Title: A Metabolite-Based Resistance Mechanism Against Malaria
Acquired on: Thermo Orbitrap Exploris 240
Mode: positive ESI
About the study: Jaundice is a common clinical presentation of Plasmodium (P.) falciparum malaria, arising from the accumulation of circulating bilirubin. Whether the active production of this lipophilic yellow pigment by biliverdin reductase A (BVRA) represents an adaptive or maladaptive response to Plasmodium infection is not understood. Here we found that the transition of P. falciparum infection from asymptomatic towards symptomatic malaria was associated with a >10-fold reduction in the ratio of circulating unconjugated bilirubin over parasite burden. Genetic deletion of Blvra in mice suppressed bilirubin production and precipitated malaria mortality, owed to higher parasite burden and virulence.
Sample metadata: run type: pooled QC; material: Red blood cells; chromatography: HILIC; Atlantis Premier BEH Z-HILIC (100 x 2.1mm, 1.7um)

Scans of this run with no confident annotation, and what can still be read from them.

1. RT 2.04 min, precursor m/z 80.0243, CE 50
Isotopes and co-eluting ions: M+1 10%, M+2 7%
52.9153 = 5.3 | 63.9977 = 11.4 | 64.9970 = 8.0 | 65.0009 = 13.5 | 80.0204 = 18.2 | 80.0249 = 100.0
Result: Composition C2H7OS+; not identified further. The selected precursor is its M+1 isotope peak.

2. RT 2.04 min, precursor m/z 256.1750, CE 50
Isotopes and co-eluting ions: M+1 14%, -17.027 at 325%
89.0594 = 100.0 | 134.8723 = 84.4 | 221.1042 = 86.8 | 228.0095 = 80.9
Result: Composition C10H26NO6+; not identified further. This ion alone may not settle the call. Some main peaks are unassigned, so the spectrum may be mixed.

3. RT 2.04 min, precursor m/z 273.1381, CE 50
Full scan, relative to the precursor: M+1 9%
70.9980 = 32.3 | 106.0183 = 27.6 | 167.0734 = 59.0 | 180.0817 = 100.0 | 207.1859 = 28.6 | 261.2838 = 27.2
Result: Composition C19H17N2+; not identified further. A better scan would help confirm this.

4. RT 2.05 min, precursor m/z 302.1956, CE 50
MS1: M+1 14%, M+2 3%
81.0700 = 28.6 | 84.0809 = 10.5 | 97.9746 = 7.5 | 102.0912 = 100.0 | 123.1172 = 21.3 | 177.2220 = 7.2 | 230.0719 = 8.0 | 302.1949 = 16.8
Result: [M+H]+ of C15H27NO5; best candidate, uncertain: CC1(C)CC(OC(=O)CCC(=O)O)CC(C)(C)N1CCO.
Peaks: m/z 81.0700 C6H9+; m/z 84.0809 C5H10N+; m/z 102.0912 C5H12NO+; m/z 123.1172 C9H15+; m/z 302.1949 precursor
Candidates for C15H27NO5 [M+H]+, with the chance of each: CC1(C)CC(OC(=O)CCC(=O)O)CC(C)(C)N1CCO: 0.63; CC1(C)CC(O)CC(C)(C)N1CCOC(=O)CCC(=O)O: 0.05; CCON1C(C)(C)CC(OC(=O)CCC(=O)O)CC1(C)C: 0.04; CC(O)N1C(C)(C)CC(OC(=O)CCC(=O)O)CC1(C)C: 0.03; something else: 0.25

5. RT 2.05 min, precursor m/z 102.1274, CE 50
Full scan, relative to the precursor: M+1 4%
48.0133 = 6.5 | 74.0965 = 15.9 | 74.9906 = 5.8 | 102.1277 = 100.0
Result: Ion C6H16N+, likely [M+H]+ of C6H15N; structure open.
Peaks: m/z 74.0965 C4H12N+ loss of C2H4; m/z 102.1277 precursor
Candidates for C6H15N [M+H]+, with the chance of each: Triethylamine, CCN(CC)CC: 0.48; hexylamine, CCCCCCN: 0.07; something else: 0.45

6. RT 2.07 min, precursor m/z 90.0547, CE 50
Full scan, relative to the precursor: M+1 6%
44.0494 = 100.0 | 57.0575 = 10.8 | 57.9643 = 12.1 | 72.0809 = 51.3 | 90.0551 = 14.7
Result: Ion C3H8NO2+, likely [M+H]+ of C3H7NO2; structure open.
Peaks: m/z 44.0494 C2H6N+ loss of CH2O2; m/z 90.0551 precursor
Candidates for C3H7NO2 [M+H]+, with the chance of each: beta-Alanine, NCCC(=O)O: 0.34; something else: 0.66

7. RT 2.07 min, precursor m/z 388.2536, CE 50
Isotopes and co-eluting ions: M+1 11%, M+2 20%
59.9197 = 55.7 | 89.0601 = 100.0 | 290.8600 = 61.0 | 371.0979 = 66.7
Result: Likely Octaethylene glycol, OCCOCCOCCOCCOCCOCCOCCOCCO (C16H34O9, [M+NH4]+). Some main peaks are unassigned, so the spectrum may be mixed.

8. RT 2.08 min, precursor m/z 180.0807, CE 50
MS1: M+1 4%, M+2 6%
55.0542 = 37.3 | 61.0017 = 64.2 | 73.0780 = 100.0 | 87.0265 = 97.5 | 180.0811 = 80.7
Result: Ion formula probably C13H10N+. May be an in-source fragment. Some main peaks are unassigned, so the spectrum may be mixed.

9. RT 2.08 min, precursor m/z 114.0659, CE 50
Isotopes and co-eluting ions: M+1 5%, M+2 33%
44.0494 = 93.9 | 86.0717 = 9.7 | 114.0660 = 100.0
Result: Likely Creatinine, CN1CC(=O)NC1=N (C4H7N3O, [M+H]+).
Peaks: m/z 44.0494 C2H6N+ loss of C2H2N2O; m/z 86.0717 C3H8N3+ loss of CO; m/z 114.0660 precursor
Candidates for C4H7N3O [M+H]+, with the chance of each: Creatinine, CN1CC(=O)NC1=N: 0.85; something else: 0.15

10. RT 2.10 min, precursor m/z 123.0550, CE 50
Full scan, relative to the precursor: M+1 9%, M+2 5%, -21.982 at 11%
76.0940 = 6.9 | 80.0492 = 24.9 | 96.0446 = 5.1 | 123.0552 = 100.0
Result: [M+H]+ of C6H6N2O; best candidate, uncertain: Nicotinamide, NC(=O)c1cccnc1.
Peaks: m/z 80.0492 C5H6N+ loss of HNCO; m/z 96.0446 C5H6NO+ loss of HCN; m/z 123.0552 precursor
Candidates for C6H6N2O [M+H]+, with the chance of each: Nicotinamide, NC(=O)c1cccnc1: 0.51; Isonicotinamide, NC(=O)c1ccncc1: 0.17; something else: 0.32

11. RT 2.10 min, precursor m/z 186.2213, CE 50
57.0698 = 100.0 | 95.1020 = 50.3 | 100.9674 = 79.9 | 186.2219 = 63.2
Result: Composition C12H28N+; not identified further. The spectrum may be mixed.

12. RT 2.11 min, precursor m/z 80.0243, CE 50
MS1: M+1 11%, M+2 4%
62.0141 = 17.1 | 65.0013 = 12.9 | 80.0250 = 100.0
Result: Composition C2H7OS+; not identified further. The selected precursor is its M+1 isotope peak.

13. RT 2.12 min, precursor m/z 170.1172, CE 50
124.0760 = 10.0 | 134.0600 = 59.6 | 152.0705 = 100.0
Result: Ion formula probably C9H16NO2+. A better scan would help confirm this. Some main peaks are unassigned, so the spectrum may be mixed. The spectrum may be mixed.

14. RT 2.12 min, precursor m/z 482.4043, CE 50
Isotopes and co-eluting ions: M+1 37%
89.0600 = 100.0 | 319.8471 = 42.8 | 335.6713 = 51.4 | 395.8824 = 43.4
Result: Ion formula probably C25H56NO7+. A better scan would help confirm this. Some main peaks are unassigned, so the spectrum may be mixed.

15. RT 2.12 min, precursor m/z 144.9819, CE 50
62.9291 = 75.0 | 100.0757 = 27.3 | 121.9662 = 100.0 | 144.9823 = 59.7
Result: Reads as inorganic or metal-containing ion. A better scan would help confirm this.

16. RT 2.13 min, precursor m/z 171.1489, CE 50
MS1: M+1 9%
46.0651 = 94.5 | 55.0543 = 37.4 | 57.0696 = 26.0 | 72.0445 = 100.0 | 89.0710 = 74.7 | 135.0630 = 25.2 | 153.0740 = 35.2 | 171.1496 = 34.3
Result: Likely 3-Cyclohexyl-1,1-dimethylurea, CN(C)C(=O)NC1CCCCC1 (C9H18N2O, [M+H]+).
Peaks: m/z 46.0651 C2H8N+; m/z 55.0543 C4H7+; m/z 57.0696 C4H9+; m/z 72.0445 C3H6NO+ loss of C6H13N; m/z 89.0710 C3H9N2O+ loss of C6H10; m/z 171.1496 precursor
Candidates for C9H18N2O [M+H]+, with the chance of each: 3-Cyclohexyl-1,1-dimethylurea, CN(C)C(=O)NC1CCCCC1: 0.89; something else: 0.11
